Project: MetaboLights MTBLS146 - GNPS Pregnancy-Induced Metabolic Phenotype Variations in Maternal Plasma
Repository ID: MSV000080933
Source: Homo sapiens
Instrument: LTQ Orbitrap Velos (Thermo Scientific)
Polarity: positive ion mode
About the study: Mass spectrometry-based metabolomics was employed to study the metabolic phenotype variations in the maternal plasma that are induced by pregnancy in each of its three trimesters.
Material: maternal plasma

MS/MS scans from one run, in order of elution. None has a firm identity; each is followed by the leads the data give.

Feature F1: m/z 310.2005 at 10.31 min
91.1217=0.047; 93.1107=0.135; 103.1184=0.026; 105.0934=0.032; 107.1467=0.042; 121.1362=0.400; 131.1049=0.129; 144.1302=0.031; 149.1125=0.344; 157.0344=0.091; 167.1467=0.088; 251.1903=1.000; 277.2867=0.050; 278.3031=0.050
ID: Ion formula probably C15H29NNaO4+. Another ion of the same compound would help confirm this. Some main peaks are unassigned, so the spectrum may be mixed.

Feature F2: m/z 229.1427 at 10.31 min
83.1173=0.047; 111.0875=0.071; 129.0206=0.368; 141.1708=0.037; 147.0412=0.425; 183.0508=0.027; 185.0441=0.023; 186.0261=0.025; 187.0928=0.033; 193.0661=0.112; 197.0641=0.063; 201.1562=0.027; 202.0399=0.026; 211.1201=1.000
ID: Ion formula probably C12H21O4+. A better scan would help confirm this. Some main peaks are unassigned, so the spectrum may be mixed.

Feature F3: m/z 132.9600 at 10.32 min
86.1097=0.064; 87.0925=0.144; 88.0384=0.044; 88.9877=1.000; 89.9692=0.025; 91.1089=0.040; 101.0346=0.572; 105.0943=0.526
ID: Likely inorganic or metal-containing ion. A better scan would help confirm this.

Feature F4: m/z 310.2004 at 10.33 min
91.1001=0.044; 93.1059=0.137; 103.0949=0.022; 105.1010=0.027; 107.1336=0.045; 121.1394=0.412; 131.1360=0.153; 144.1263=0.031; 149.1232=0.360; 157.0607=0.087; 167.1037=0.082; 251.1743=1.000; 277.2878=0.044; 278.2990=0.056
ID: The ion is C15H29NNaO4+. Another ion of the same compound would help confirm this. Some main peaks are unassigned, so the spectrum may be mixed.

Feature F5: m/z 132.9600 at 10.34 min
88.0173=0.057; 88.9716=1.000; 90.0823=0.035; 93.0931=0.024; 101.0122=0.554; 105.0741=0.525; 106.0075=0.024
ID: Likely inorganic or metal-containing ion. A better scan would help confirm this.

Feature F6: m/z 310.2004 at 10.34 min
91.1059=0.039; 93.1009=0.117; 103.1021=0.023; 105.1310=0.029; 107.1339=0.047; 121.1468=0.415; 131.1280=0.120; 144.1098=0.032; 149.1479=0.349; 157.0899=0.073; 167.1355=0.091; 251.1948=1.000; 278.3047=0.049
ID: The ion is C15H29NNaO4+. Another ion of the same compound would help confirm this. Some main peaks are unassigned, so the spectrum may be mixed.

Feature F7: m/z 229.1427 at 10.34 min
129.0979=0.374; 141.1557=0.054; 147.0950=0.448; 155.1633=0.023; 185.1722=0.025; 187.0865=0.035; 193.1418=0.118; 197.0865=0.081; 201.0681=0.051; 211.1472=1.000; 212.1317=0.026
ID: Ion formula probably C12H21O4+. A better scan would help confirm this. Some main peaks are unassigned, so the spectrum may be mixed.

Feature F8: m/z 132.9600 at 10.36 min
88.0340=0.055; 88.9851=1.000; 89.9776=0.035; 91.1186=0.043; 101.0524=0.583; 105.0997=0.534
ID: Likely inorganic or metal-containing ion. A better scan would help confirm this.

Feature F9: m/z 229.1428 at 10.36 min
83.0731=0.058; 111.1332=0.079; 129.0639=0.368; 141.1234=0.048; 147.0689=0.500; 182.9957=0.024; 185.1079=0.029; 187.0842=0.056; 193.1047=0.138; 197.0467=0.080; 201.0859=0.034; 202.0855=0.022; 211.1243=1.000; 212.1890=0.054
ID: Ion formula probably C12H21O4+. A better scan would help confirm this. Some main peaks are unassigned, so the spectrum may be mixed.

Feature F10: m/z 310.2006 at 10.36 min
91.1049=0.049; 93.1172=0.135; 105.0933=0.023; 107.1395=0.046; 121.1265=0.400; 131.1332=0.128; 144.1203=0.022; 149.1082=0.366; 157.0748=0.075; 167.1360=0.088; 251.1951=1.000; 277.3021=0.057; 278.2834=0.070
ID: The ion is C15H29NNaO4+. Another ion of the same compound would help confirm this. Some main peaks are unassigned, so the spectrum may be mixed.

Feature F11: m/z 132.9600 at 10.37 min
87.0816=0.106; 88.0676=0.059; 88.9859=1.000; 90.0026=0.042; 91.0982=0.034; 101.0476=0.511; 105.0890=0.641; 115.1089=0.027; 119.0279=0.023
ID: Likely inorganic or metal-containing ion. A better scan would help confirm this.

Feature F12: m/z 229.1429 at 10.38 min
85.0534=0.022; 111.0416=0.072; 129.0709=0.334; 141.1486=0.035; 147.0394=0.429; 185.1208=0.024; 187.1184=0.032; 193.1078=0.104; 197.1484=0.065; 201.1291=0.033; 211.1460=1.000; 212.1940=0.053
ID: Ion formula probably C12H21O4+. A better scan would help confirm this. Some main peaks are unassigned, so the spectrum may be mixed.

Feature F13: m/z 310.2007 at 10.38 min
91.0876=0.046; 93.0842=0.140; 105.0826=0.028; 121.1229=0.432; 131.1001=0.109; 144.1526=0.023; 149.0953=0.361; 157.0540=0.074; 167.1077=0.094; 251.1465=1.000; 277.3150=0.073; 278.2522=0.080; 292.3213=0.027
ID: Ion formula probably C15H29NNaO4+. Another ion of the same compound would help confirm this. Some main peaks are unassigned, so the spectrum may be mixed.

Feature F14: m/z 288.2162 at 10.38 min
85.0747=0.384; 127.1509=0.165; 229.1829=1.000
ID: Ion formula probably C15H30NO4+. A better scan would help confirm this. Some main peaks are unassigned, so the spectrum may be mixed.

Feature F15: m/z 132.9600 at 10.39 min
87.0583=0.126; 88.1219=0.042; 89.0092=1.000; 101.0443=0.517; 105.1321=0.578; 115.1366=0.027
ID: Likely inorganic or metal-containing ion. A better scan would help confirm this.

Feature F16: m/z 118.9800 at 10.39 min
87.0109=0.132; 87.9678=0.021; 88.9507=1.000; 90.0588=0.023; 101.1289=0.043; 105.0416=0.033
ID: Likely inorganic or metal-containing ion. A better scan would help confirm this.

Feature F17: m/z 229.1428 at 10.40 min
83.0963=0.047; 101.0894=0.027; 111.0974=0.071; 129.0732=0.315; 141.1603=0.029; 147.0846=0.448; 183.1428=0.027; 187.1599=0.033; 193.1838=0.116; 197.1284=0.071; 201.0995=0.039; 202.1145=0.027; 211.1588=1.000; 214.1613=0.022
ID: The ion is C12H21O4+. A better scan would help confirm this. Some main peaks are unassigned, so the spectrum may be mixed.

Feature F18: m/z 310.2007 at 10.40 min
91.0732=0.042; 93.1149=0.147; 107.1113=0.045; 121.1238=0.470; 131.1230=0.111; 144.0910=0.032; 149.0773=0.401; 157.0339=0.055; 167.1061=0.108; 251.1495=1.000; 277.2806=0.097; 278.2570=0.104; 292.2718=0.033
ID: Ion formula probably C15H29NNaO4+. Another ion of the same compound would help confirm this. Some main peaks are unassigned, so the spectrum may be mixed.

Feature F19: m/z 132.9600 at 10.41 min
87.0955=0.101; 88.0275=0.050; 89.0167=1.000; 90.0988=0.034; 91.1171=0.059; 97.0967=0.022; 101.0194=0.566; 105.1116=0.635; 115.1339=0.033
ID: Likely inorganic or metal-containing ion. A better scan would help confirm this.

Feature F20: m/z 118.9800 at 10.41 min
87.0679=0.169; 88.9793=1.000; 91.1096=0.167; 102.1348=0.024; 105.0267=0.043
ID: Likely inorganic or metal-containing ion. A better scan would help confirm this.

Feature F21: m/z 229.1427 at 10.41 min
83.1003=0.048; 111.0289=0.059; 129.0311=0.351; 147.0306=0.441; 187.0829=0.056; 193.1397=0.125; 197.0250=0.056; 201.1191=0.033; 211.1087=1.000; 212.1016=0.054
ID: Ion formula probably C12H21O4+. A better scan would help confirm this. Some main peaks are unassigned, so the spectrum may be mixed.

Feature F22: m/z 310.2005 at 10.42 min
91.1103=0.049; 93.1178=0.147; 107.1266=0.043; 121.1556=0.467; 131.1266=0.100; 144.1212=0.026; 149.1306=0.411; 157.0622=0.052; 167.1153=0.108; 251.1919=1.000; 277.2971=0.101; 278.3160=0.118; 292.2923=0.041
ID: The ion is C15H29NNaO4+. Another ion of the same compound would help confirm this. Some main peaks are unassigned, so the spectrum may be mixed.

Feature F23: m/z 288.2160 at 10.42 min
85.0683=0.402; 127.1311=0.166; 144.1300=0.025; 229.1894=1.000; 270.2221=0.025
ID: The ion is C15H30NO4+. A better scan would help confirm this. Some main peaks are unassigned, so the spectrum may be mixed.

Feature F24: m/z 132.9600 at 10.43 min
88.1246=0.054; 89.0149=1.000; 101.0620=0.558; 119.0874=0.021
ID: Likely inorganic or metal-containing ion. A better scan would help confirm this.

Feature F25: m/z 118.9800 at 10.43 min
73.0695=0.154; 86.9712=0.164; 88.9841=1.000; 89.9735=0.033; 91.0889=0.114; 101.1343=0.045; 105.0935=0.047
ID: Likely inorganic or metal-containing ion. A better scan would help confirm this.

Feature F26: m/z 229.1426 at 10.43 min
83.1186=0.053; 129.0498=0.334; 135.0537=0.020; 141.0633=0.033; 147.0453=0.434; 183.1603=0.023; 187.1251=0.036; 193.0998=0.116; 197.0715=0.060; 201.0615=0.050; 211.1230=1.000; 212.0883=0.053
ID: Ion formula probably C12H21O4+. A better scan would help confirm this. Some main peaks are unassigned, so the spectrum may be mixed.

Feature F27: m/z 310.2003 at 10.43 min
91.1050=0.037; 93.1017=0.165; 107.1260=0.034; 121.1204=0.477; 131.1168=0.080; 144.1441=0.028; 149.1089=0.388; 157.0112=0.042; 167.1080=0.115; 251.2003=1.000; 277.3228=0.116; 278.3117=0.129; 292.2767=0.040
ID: Ion formula probably C15H29NNaO4+. Another ion of the same compound would help confirm this. Some main peaks are unassigned, so the spectrum may be mixed.

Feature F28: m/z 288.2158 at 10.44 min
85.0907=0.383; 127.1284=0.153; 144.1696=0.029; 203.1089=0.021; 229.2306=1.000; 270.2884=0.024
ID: Ion formula probably C15H30NO4+. A better scan would help confirm this. Some main peaks are unassigned, so the spectrum may be mixed.

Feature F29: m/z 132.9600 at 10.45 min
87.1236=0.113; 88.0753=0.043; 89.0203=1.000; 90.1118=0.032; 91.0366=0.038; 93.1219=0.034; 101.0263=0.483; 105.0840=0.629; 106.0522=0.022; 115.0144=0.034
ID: Likely inorganic or metal-containing ion. A better scan would help confirm this.
